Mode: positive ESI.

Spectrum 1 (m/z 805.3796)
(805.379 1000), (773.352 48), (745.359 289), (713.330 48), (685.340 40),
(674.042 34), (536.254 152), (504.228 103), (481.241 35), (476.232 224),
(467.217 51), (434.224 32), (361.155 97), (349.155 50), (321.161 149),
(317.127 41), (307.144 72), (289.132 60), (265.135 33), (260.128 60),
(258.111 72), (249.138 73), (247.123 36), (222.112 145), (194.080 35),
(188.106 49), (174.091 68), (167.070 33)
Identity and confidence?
C46H53N4O9+; most likely C46H52N4O9 as [M+H]+. No structure assigned. A better scan would help confirm this. Retention 6.8 min.
Peak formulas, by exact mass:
  167.070: C9H11O3+
  174.091: C11H12NO+
  188.106: C12H14NO+
  194.080: C10H12NO3+
  247.123: C17H15N2+
  249.138: C17H17N2+
  260.128: C15H18NO3+
  265.135: C17H17N2O+
  289.132: C16H19NO4+•
  307.144: C19H19N2O2+
  317.127: C17H19NO5+•
  321.161: C20H21N2O2+
  349.155: C21H21N2O3+
  361.155: C22H21N2O3+
  434.224: C29H28N3O+
  467.217: C26H31N2O6+
  504.228: C32H30N3O3+
  536.254: C33H34N3O4+
  745.359: C44H49N4O7+ loss of C2H4O2
  773.352: C45H49N4O8+ loss of CH4O
  805.379: C46H53N4O9+ precursor

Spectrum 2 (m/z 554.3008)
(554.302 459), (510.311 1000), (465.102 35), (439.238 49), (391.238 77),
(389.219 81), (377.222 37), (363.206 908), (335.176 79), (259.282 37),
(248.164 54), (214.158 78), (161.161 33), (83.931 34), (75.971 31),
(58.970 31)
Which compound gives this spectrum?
Neutral losses: CO2 to 510.311. Candidate ion formulas, none certain: C25H50NO8P2+ (78% of fragment height). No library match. Retention 6.8 min.

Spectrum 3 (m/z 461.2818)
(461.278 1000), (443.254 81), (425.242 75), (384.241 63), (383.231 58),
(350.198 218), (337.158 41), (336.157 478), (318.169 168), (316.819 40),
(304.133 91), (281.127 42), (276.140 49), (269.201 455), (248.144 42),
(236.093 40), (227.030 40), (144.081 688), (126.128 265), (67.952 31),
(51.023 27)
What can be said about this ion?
By mass alone: 144.081 C10H10N+, 126.128 C8H16N+. No formula scored well. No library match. Retention 6.8 min.

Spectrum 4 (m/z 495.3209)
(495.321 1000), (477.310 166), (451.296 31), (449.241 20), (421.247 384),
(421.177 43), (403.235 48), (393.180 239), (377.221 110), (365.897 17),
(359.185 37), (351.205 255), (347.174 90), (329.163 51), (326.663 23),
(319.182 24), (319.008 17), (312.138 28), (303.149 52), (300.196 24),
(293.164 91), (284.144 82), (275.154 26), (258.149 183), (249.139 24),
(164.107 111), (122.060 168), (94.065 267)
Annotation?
Neutral losses: H2O to 477.310. Candidate ion formulas, none certain: C30H43N2O4+ (68% of fragment height). If right, neutral C30H42N2O4, [M+H]+. If C30H43N2O4+: main product ions: 477.310 C30H41N2O3+, 451.296 C28H39N2O3+, 421.247 C26H33N2O3+, 377.221 C24H29N2O2+, 351.205 C22H27N2O2+, 319.182 C21H23N2O+, 300.196 C19H26NO2+, 293.164 C19H21N2O+, 275.154 C19H19N2+, 258.149 C16H20NO2+, 249.139 C17H17N2+, 164.107 C10H14NO+, 122.060 C7H8NO+, 94.065 C6H8N+. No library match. Retention 6.8 min.

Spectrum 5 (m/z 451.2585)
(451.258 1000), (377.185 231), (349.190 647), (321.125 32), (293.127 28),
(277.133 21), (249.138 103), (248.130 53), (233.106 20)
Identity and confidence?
C27H35N2O4+; most likely C27H34N2O4 as [M+H]+. No structure assigned. Retention 6.9 min.
Peak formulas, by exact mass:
  248.130: C14H18NO3+
  249.138: C17H17N2+
  321.125: C19H17N2O3+
  349.190: C22H25N2O2+
  377.185: C23H25N2O3+ loss of C4H10O
  451.258: C27H35N2O4+ precursor

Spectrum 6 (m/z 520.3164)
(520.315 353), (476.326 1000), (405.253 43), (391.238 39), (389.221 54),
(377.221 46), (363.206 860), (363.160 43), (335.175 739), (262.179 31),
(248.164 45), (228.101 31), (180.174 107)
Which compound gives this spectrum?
Neutral losses: CO2 to 476.326. Candidate ion formulas, none certain: C31H42N3O4+ (84% of fragment height). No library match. Retention 6.9 min.

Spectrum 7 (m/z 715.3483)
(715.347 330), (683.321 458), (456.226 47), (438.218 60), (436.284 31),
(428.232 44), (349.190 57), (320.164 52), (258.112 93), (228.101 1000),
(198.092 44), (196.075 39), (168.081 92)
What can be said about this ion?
C43H47N4O6+; most likely C43H46N4O6 as [M+H]+. No structure assigned. Retention 6.9 min.
Peak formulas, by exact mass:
  168.081: C12H10N+
  198.092: C13H12NO+
  228.101: C14H14NO2+
  258.112: C15H16NO3+
  320.164: C21H22NO2+
  349.190: C22H25N2O2+
  438.218: C28H28N3O2+
  683.321: C42H43N4O5+ loss of CH4O
  715.347: C43H47N4O6+ precursor

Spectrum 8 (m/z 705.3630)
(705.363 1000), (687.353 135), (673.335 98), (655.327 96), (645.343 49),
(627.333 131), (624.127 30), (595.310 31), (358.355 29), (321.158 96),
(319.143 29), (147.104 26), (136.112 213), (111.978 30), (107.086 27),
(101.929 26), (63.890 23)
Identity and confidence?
Ion formula probably C42H49N4O6+. Retention 7.0 min.
Peak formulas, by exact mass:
  107.086: C8H11+
  136.112: C9H14N+
  147.104: C10H13N+•
  319.143: C20H19N2O2+
  321.158: C17H23NO5+•
  595.310: C39H39N4O2+
  627.333: C40H43N4O3+ loss of C2H6O3
  645.343: C40H45N4O4+ loss of C2H4O2
  655.327: C41H43N4O4+ loss of CH6O2
  687.353: C42H47N4O5+ loss of H2O
  705.363: C42H49N4O6+ precursor
Ranked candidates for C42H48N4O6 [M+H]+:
  COC(=O)C1=C2Nc3ccccc3C23CCN2CC4(CC5CC67CCOC6CCN6CCC8(c9cccc(O)c9N(C4)C58O)C67)C4OCCC4(C1)C23 0.17
  CCC1CC2CN3CCc4c([nH]c5c(Oc6cccc7c6NC6=C(C(=O)OC)CC8(CC)C=CCN9CCC67C98)c(O)ccc45)C(C(=O)OC)(C2)C13 0.10
  CCC12CC(C(=O)OC)=C3Nc4ccccc4C34CCN(C(c3ccc5c(c3)C36CCN7CCCC8(CC3(C(=O)OC)C(O)(N5)C8C)C76)C3OC31)C42 0.08
  none of these 0.65

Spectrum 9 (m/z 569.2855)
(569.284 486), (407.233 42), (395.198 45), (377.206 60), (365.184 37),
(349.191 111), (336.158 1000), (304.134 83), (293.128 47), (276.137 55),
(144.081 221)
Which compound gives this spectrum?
Candidate ion formulas, none certain: C31H41N2O8+ (86% of fragment height). If right, neutral C31H40N2O8, [M+H]+. If C31H41N2O8+: fragments: 407.233 C25H31N2O3+, 395.198 C23H27N2O4+, 377.206 C20H29N2O5+, 349.191 C22H25N2O2+, 336.158 C21H22NO3+, 304.134 C20H18NO2+, 293.128 C18H17N2O2+, 144.081 C10H10N+. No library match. Retention 7.1 min.

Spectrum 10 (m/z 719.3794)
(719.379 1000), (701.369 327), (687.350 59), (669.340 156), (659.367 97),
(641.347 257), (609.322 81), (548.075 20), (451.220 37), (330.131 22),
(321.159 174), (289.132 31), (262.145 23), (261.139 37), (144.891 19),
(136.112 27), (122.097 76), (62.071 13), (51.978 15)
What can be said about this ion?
Tentatively Vobtusine, COC(=O)C1=C2Nc3ccccc3C23CCN2CC4(CC5CC67CCOC6CCN6CCC8(c9cccc(OC)c9N(C4)C58O)C67)C4OCCC4(C1)C23 or a related isomer (C43H50N4O6, [M+H]+). Retention 7.2 min.
Peak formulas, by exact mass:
  122.097: C8H12N+
  136.112: C9H14N+
  261.139: C18H17N2+
  262.145: C15H20NO3+
  321.159: C20H21N2O2+
  701.369: C43H49N4O5+ loss of H2O
  719.379: C43H51N4O6+ precursor
Ranked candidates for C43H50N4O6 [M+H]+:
  Vobtusine, COC(=O)C1=C2Nc3ccccc3C23CCN2CC4(CC5CC67CCOC6CCN6CCC8(c9cccc(OC)c9N(C4)C58O)C67)C4OCCC4(C1)C23 0.34
  COC(=O)C1=C2Nc3ccccc3C23CCN2CC4(CN5c6c(OC)cccc6C67CCN8CCC9OCCC9(CC(O)(C4)C56)C87)C4OCCC4(C1)C23 0.04
  none of these 0.62

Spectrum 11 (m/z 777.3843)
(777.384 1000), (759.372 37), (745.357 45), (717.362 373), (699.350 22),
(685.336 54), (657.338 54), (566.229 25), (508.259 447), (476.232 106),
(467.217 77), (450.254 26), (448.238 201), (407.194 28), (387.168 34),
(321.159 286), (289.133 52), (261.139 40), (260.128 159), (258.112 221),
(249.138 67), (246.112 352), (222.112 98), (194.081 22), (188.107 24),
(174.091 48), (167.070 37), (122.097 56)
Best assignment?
Neutral losses: CH4O to 745.357, C2H4O2 to 717.362. By mass alone: 122.097 C8H12N+. No formula scored well. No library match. Retention 7.2 min.

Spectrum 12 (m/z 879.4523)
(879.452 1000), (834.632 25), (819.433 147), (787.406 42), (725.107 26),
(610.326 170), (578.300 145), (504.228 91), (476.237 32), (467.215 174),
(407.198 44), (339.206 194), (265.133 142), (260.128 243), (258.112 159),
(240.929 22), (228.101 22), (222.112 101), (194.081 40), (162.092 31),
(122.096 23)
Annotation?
Neutral losses: C2H4O2 to 819.433. By mass alone: 122.096 C8H12N+. No formula scored well. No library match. Retention 7.2 min.

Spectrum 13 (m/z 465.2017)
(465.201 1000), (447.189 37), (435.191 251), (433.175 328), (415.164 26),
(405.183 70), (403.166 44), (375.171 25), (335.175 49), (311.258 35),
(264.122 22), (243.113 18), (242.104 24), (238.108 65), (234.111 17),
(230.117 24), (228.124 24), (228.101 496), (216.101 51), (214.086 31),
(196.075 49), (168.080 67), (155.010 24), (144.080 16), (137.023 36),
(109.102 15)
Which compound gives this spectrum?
Ion formula probably C26H29N2O6+. Retention 7.2 min.
Peak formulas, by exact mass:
  137.023: C7H5O3+
  168.080: C12H10N+
  196.075: C13H10NO+
  214.086: C13H12NO2+
  216.101: C13H14NO2+
  228.101: C14H14NO2+
  228.124: C11H18NO4+
  230.117: C14H16NO2+
  238.108: C12H16NO4+
  335.175: C21H23N2O2+
  375.171: C23H23N2O3+ loss of C3H6O3
  403.166: C24H23N2O4+ loss of C2H6O2
  405.183: C24H25N2O4+ loss of C2H4O2
  415.164: C25H23N2O4+ loss of CH6O2
  433.175: C25H25N2O5+ loss of CH4O
  435.191: C25H27N2O5+ loss of CH2O
  465.201: C26H29N2O6+ precursor

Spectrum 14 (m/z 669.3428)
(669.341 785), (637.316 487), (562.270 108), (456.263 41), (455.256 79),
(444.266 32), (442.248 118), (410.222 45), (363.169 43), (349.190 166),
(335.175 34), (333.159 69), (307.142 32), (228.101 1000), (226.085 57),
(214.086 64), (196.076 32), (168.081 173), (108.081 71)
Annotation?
C42H45N4O4+; most likely C42H44N4O4 as [M+H]+. No structure assigned. Retention 7.3 min.
Peak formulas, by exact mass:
  108.081: C7H10N+
  168.081: C12H10N+
  214.086: C13H12NO2+
  228.101: C14H14NO2+
  333.159: C21H21N2O2+
  349.190: C22H25N2O2+
  363.169: C22H23N2O3+
  410.222: C27H28N3O+
  442.248: C28H32N3O2+
  456.263: C29H34N3O2+
  562.270: C35H36N3O4+
  637.316: C41H41N4O3+ loss of CH4O
  669.341: C42H45N4O4+ precursor

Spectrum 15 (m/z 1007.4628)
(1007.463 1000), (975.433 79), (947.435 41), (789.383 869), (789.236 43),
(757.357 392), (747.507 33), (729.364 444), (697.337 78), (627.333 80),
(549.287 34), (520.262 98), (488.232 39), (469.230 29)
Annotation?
Ion formula probably C49H76KO19+. This ion alone may not settle the call. Retention 7.3 min.
Peak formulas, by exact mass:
  697.337: C37H54KO10+
  729.364: C38H58KO11+
  757.357: C39H58KO12+
  789.383: C40H62KO13+
  975.433: C48H72KO18+ loss of CH4O
  1007.463: C49H76KO19+ precursor

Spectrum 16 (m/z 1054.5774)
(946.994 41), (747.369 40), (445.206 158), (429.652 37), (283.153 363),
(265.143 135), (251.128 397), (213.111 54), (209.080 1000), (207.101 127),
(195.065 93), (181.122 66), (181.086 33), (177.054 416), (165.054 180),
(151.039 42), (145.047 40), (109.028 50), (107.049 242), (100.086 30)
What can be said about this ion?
Tentatively C=CC1C(OC2OC(CO)C(O)C(O)C2O)OC=C(C(=O)OC)C1CC(OCCCC)OCCCC or a related isomer (C25H42O11, [2M+NH4]+). Class: Prenol lipids. This ion alone may not settle the call. Retention 7.3 min.
Peak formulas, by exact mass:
  107.049: C7H7O+
  109.028: C6H5O2+
  151.039: C8H7O3+
  165.054: C9H9O3+
  177.054: C10H9O3+
  181.122: C11H17O2+
  195.065: C10H11O4+
  207.101: C12H15O3+
  209.080: C11H13O4+
  213.111: C11H17O4+
  251.128: C14H19O4+
  265.143: C15H21O4+
  445.206: C21H33O10+

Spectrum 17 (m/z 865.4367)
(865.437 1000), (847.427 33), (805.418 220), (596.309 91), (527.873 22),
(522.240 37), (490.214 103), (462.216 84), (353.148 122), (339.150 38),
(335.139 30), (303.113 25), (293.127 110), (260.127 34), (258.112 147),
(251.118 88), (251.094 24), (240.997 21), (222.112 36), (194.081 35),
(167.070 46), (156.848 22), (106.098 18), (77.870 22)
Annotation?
Neutral losses: H2O to 847.427, C2H4O2 to 805.418. By mass alone: 106.098 C3H12N3O+. No formula scored well. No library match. Retention 7.4 min.

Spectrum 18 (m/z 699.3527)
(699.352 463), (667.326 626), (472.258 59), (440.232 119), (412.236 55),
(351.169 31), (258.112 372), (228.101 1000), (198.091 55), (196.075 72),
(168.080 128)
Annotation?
Ion formula probably C43H47N4O5+. Retention 7.4 min.
Peak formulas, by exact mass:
  168.080: C12H10N+
  196.075: C13H10NO+
  198.091: C13H12NO+
  228.101: C14H14NO2+
  258.112: C15H16NO3+
  440.232: C28H30N3O2+
  472.258: C29H34N3O3+
  667.326: C42H43N4O4+ loss of CH4O
  699.352: C43H47N4O5+ precursor

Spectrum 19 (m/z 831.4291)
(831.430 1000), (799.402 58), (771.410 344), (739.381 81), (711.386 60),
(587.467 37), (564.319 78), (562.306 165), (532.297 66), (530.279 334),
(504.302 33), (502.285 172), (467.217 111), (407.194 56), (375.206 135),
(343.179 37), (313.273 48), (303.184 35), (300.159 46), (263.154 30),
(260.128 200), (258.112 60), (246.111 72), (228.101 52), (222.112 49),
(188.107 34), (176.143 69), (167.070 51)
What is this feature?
Neutral losses: CH4O to 799.402, C2H4O2 to 771.410. No formula scored well. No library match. Retention 7.4 min.

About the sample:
Sample origin: Catharanthus roseus
Acquired on: Orbitrap Fusion
Material: stem
Setting: botanical garden, adult live plants
Dataset: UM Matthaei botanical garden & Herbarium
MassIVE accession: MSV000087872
